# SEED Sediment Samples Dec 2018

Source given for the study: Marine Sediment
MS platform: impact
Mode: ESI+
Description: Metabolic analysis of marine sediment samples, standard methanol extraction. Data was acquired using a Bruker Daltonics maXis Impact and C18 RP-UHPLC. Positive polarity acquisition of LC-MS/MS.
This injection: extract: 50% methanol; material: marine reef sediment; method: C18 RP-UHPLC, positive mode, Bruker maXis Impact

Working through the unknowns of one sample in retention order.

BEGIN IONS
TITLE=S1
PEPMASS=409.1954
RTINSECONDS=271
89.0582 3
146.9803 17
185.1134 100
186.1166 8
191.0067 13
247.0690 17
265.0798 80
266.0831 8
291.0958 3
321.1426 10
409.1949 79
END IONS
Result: [M+Na]+ of C16H35O8P; best candidate, uncertain: bis[2-(2-butoxyethoxy)ethyl] hydrogen phosphate, CCCCOCCOCCOP(=O)(O)OCCOCCOCCCC. Estimated probability 0.69.
Ranked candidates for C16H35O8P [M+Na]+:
- bis[2-(2-butoxyethoxy)ethyl] hydrogen phosphate, CCCCOCCOCCOP(=O)(O)OCCOCCOCCCC: 0.69
- not listed: 0.31
Assigned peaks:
- m/z 146.9803 C2H5NaO4P+
- m/z 185.1134 C8H18NaO3+
- m/z 191.0067 C4H9NaO5P+
- m/z 247.0690 C8H17NaO5P+ loss of C8H18O3
- m/z 265.0798 C8H19NaO6P+ loss of C8H16O2
- m/z 321.1426 C14H26O6P+ loss of C2H9NaO2
- m/z 409.1949 C16H35NaO8P+ precursor

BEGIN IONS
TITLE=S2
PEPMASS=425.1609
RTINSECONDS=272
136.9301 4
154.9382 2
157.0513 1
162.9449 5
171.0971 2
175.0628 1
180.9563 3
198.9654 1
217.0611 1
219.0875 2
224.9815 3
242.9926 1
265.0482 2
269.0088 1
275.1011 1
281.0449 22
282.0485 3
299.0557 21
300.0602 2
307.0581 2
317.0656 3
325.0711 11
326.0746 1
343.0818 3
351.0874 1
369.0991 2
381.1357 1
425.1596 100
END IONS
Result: Likely metal adduct ion. Estimated probability 0.51.

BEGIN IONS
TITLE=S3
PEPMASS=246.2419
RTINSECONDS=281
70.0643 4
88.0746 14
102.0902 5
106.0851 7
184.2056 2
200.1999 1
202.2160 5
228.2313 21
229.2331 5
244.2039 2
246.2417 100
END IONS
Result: Composition C14H32NO2+; not identified further.

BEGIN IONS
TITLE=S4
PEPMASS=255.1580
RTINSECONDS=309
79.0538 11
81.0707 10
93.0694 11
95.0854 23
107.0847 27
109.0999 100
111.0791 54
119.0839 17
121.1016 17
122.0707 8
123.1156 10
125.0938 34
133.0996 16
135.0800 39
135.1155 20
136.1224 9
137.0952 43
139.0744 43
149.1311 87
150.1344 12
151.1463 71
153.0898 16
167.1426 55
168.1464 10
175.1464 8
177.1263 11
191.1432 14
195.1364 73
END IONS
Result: C14H23O4+; most likely C14H22O4 as [M+H]+. No structure assigned. Estimated probability 0.89.
Assigned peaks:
- m/z 79.0538 C6H7+ loss of C8H16O4
- m/z 93.0694 C7H9+ loss of C7H14O4
- m/z 95.0854 C7H11+ loss of C7H12O4
- m/z 107.0847 C8H11+ loss of C6H12O4
- m/z 109.0999 C8H13+ loss of C6H10O4
- m/z 111.0791 C7H11O+ loss of C7H12O3
- m/z 119.0839 C9H11+ loss of C5H12O4
- m/z 123.1156 C9H15+ loss of C5H8O4
- m/z 133.0996 C10H13+ loss of C4H10O4
- m/z 135.0800 C9H11O+ loss of C5H12O3
- m/z 135.1155 C10H15+ loss of C4H8O4
- m/z 137.0952 C9H13O+ loss of C5H10O3
- m/z 139.0744 C8H11O2+ loss of C6H12O2
- m/z 149.1311 C11H17+ loss of C3H6O4
- m/z 151.1463 C11H19+ loss of C3H4O4
- m/z 153.0898 C9H13O2+ loss of C5H10O2
- m/z 175.1464 C13H19+ loss of CH4O4
- m/z 177.1263 C12H17O+ loss of C2H6O3
- m/z 195.1364 C12H19O2+ loss of C2H4O2

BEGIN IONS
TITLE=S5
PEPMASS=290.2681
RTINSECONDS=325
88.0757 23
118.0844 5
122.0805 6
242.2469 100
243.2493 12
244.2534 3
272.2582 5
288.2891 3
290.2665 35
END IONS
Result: C16H36NO3+; most likely C16H35NO3 as [M+H]+. No structure assigned.

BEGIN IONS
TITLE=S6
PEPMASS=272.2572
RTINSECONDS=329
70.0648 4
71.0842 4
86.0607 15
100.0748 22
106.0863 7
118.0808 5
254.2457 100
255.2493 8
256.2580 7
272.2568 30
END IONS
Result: C16H34NO2+; most likely C16H33NO2 as [M+H]+. No structure assigned. Estimated probability 0.81.
Ranked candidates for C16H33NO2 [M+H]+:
- CCCCCCCCCCCCN1CCOC(O)C1 (in silico): 0.11
- not listed: 0.89
Assigned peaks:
- m/z 70.0648 C4H8N+
- m/z 71.0842 C5H11+
- m/z 100.0748 C5H10NO+ loss of C11H24O
- m/z 106.0863 C4H12NO2+ loss of C12H22
- m/z 254.2457 C16H32NO+ loss of H2O
- m/z 272.2568 C16H34NO2+ precursor

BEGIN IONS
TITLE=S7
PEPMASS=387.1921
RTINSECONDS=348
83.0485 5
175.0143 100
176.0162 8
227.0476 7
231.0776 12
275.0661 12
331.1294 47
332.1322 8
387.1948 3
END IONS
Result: Ion formula probably C21H27N2O5+. A better scan would help confirm this.

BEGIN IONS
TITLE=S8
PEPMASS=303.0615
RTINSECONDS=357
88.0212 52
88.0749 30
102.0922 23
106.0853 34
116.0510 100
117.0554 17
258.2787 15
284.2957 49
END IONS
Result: By mass alone: 88.0749 C4H10NO+. No formula scored well. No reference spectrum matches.

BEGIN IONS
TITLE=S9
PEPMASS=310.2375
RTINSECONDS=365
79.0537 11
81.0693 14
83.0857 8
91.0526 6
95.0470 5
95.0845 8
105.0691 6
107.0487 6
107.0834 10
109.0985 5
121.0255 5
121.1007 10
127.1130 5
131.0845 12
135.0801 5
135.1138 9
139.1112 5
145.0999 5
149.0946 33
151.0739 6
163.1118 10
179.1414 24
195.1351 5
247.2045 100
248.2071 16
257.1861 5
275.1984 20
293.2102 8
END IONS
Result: Composition C18H32NO3+; not identified further.

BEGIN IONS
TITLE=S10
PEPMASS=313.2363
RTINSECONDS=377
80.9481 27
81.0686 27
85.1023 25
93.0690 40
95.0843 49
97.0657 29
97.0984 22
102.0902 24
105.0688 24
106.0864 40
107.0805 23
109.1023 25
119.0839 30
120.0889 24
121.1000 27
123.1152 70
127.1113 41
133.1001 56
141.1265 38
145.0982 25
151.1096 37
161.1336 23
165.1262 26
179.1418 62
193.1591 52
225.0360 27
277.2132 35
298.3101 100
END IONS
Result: C18H33O4+; most likely C18H32O4 as [M+H]+. No structure assigned. A better scan would help confirm this. Estimated probability 0.75.
Assigned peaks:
- m/z 81.0686 C6H9+
- m/z 93.0690 C7H9+
- m/z 95.0843 C7H11+
- m/z 105.0688 C8H9+
- m/z 119.0839 C9H11+ loss of C9H22O4
- m/z 121.1000 C9H13+ loss of C9H20O4
- m/z 123.1152 C9H15+ loss of C9H18O4
- m/z 127.1113 C8H15O+ loss of C10H18O3
- m/z 133.1001 C10H13+ loss of C8H20O4
- m/z 141.1265 C9H17O+ loss of C9H16O3
- m/z 151.1096 C10H15O+ loss of C8H18O3
- m/z 165.1262 C11H17O+ loss of C7H16O3
- m/z 179.1418 C12H19O+ loss of C6H14O3
- m/z 277.2132 C18H29O2+ loss of 2 H2O

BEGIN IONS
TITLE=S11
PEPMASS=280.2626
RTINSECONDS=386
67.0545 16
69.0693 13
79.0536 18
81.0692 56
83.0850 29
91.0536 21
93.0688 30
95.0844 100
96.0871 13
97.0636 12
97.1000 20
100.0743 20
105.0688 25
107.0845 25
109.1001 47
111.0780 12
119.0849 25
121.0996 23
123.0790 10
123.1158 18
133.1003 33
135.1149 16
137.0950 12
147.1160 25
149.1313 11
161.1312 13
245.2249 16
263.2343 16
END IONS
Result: Composition C18H34NO+; not identified further. Estimated probability 1.00.
Assigned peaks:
- m/z 67.0545 C5H7+
- m/z 69.0693 C5H9+
- m/z 79.0536 C6H7+
- m/z 81.0692 C6H9+ loss of C12H25NO
- m/z 83.0850 C6H11+ loss of C12H23NO
- m/z 91.0536 C7H7+ loss of C11H27NO
- m/z 93.0688 C7H9+ loss of C11H25NO
- m/z 95.0844 C7H11+ loss of C11H23NO
- m/z 97.0636 C6H9O+ loss of C12H25N
- m/z 97.1000 C7H13+ loss of C11H21NO
- m/z 100.0743 C5H10NO+ loss of C13H24
- m/z 105.0688 C8H9+ loss of C10H25NO
- m/z 107.0845 C8H11+ loss of C10H23NO
- m/z 109.1001 C8H13+ loss of C10H21NO
- m/z 119.0849 C9H11+ loss of C9H23NO
- m/z 121.0996 C9H13+ loss of C9H21NO
- m/z 123.0790 C8H11O+ loss of C10H23N
- m/z 123.1158 C9H15+ loss of C9H19NO
- m/z 133.1003 C10H13+ loss of C8H21NO
- m/z 135.1149 C10H15+ loss of C8H19NO
- m/z 137.0950 C9H13O+ loss of C9H21N
- m/z 147.1160 C11H15+ loss of C7H19NO
- m/z 149.1313 C11H17+ loss of C7H17NO
- m/z 245.2249 C18H29+ loss of H2O + NH3
- m/z 263.2343 C18H31O+ loss of NH3

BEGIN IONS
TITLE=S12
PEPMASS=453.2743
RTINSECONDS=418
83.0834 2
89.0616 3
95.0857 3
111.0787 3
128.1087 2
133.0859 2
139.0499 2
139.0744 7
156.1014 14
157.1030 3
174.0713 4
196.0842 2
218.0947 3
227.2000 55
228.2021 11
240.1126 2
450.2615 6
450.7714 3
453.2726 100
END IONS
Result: Ion formula probably C27H37N2O4+. A better scan would help confirm this.

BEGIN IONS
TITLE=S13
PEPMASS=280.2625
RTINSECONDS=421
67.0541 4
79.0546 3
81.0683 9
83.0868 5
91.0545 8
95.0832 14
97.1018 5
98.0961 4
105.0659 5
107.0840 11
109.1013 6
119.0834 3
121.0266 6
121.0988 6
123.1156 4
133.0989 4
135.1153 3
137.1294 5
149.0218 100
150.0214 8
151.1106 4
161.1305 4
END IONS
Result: Ion formula probably C18H34NO+. A better scan would help confirm this. Some main peaks are unassigned, so the spectrum may be mixed.

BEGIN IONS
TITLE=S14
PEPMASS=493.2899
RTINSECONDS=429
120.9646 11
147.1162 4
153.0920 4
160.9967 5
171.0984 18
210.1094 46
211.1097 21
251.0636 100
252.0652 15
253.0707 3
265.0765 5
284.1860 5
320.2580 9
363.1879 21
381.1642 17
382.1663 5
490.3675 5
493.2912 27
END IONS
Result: C22H47NaO8P+; most likely C22H47O8P as [M+Na]+. No structure assigned. Estimated probability 0.79.
Assigned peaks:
- m/z 160.9967 C3H7NaO4P+
- m/z 171.0984 C7H16NaO3+
- m/z 251.0636 C7H17NaO6P+
- m/z 363.1879 C15H33NaO6P+ loss of C7H14O2
- m/z 493.2912 C22H47NaO8P+ precursor

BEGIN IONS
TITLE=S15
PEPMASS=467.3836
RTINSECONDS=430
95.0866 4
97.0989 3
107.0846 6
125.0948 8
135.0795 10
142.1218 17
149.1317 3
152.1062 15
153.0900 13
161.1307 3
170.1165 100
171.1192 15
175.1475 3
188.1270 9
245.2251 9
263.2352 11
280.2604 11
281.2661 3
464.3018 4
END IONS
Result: By mass alone: 170.1165 C9H16NO2+, 153.0900 C9H13O2+, 152.1062 C9H14NO+, 142.1218 C8H16NO+, 135.0795 C9H11O+, 125.0948 C8H13O+, 107.0846 C8H11+. Tentative formulas, best first: C27H51N2O4+, score 0.48. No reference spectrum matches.

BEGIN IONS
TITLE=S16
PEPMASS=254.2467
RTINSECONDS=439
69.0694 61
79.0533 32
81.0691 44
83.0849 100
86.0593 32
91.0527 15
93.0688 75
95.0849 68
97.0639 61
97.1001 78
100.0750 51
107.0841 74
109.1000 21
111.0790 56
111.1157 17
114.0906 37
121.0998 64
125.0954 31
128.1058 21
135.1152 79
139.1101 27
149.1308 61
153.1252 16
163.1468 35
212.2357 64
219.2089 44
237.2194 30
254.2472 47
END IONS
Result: C16H32NO+; most likely C16H31NO as [M+H]+. No structure assigned. Estimated probability 0.73.
Assigned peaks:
- m/z 69.0694 C5H9+ loss of C11H23NO
- m/z 79.0533 C6H7+ loss of C10H25NO
- m/z 81.0691 C6H9+ loss of C10H23NO
- m/z 83.0849 C6H11+ loss of C10H21NO
- m/z 86.0593 C4H8NO+ loss of C12H24
- m/z 91.0527 C7H7+ loss of C9H25NO
- m/z 93.0688 C7H9+ loss of C9H23NO
- m/z 95.0849 C7H11+ loss of C9H21NO
- m/z 97.0639 C6H9O+ loss of C10H23N
- m/z 97.1001 C7H13+ loss of C9H19NO
- m/z 100.0750 C5H10NO+ loss of C11H22
- m/z 107.0841 C8H11+ loss of C8H21NO
- m/z 109.1000 C8H13+ loss of C8H19NO
- m/z 111.0790 C7H11O+ loss of C9H21N
- m/z 111.1157 C8H15+ loss of C8H17NO
- m/z 114.0906 C6H12NO+ loss of C10H20
- m/z 121.0998 C9H13+ loss of C7H19NO
- m/z 125.0954 C8H13O+ loss of C8H19N
- m/z 128.1058 C7H14NO+ loss of C9H18
- m/z 135.1152 C10H15+ loss of C6H17NO
- m/z 139.1101 C9H15O+ loss of C7H17N
- m/z 153.1252 C10H17O+ loss of C6H15N
- m/z 212.2357 C14H30N+ loss of C2H2O
- m/z 219.2089 C16H27+ loss of H2O + NH3
- m/z 237.2194 C16H29O+ loss of NH3
- m/z 254.2472 C16H32NO+ precursor

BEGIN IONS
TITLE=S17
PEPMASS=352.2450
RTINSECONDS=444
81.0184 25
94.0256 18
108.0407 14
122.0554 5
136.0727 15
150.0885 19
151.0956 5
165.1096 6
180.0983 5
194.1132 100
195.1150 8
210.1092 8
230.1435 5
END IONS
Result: C18H35NNaO4+; most likely C18H35NO4 as [M+Na]+. No structure assigned. Estimated probability 0.76.
Ranked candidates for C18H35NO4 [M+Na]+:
- CCCCCCCCC1OOC(CCCCCCCC(N)=O)O1 (in silico): 0.19
- not listed: 0.81
Assigned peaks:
- m/z 81.0184 CH5O4+
- m/z 94.0256 C3H5NNaO+
- m/z 108.0407 C4H7NNaO+
- m/z 136.0727 C6H11NNaO+
- m/z 150.0885 C7H13NNaO+
- m/z 151.0956 C6H15O4+
- m/z 180.0983 C8H15NNaO2+ loss of C10H20O2
- m/z 194.1132 C9H17NNaO2+ loss of C9H18O2
- m/z 210.1092 C9H17NNaO3+ loss of C9H18O

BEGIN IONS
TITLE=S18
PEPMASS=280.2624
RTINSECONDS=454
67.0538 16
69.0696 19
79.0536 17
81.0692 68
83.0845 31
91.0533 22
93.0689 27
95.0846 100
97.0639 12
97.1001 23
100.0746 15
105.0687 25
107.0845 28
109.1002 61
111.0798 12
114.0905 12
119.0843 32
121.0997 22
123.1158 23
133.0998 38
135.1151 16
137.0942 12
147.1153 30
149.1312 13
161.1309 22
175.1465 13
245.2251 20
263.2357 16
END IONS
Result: Tentatively the lipid FA 18:2 amide (C18H33NO, [M+H]+). Estimated probability 0.56.
Assigned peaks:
- m/z 67.0538 C5H7+
- m/z 69.0696 C5H9+
- m/z 79.0536 C6H7+
- m/z 81.0692 C6H9+ loss of C12H25NO
- m/z 83.0845 C6H11+ loss of C12H23NO
- m/z 91.0533 C7H7+ loss of C11H27NO
- m/z 93.0689 C7H9+ loss of C11H25NO
- m/z 95.0846 C7H11+ loss of C11H23NO
- m/z 97.0639 C6H9O+ loss of C12H25N
- m/z 97.1001 C7H13+ loss of C11H21NO
- m/z 100.0746 C5H10NO+ loss of C13H24
- m/z 105.0687 C8H9+ loss of C10H25NO
- m/z 107.0845 C8H11+ loss of C10H23NO
- m/z 109.1002 C8H13+ loss of C10H21NO
- m/z 111.0798 C7H11O+ loss of C11H23N
- m/z 114.0905 C6H12NO+ loss of C12H22
- m/z 119.0843 C9H11+ loss of C9H23NO
- m/z 121.0997 C9H13+ loss of C9H21NO
- m/z 123.1158 C9H15+ loss of C9H19NO
- m/z 133.0998 C10H13+ loss of C8H21NO
- m/z 135.1151 C10H15+ loss of C8H19NO
- m/z 137.0942 C9H13O+ loss of C9H21N
- m/z 147.1153 C11H15+ loss of C7H19NO
- m/z 149.1312 C11H17+ loss of C7H17NO
- m/z 245.2251 C18H29+ loss of H2O + NH3

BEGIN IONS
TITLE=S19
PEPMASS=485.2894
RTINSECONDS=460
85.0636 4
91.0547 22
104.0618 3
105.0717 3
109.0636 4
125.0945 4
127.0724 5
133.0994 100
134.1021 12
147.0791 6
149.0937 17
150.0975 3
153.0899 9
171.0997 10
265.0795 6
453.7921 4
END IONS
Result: Likely CCCc1ccc(C2OC(C(O)CO)C3OC(c4ccc(CCC)cc4)OC(CCC)C3O2)cc1 (C29H40O6, [M+H]+). Estimated probability 0.73.
Ranked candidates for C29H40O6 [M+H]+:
- CCCc1ccc(C2OC(C(O)CO)C3OC(c4ccc(CCC)cc4)OC(CCC)C3O2)cc1: 0.73
- not listed: 0.27
Assigned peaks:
- m/z 109.0636 C7H9O+
- m/z 125.0945 C8H13O+
- m/z 133.0994 C10H13+
- m/z 147.0791 C10H11O+
- m/z 153.0899 C9H13O2+
- m/z 171.0997 C9H15O3+
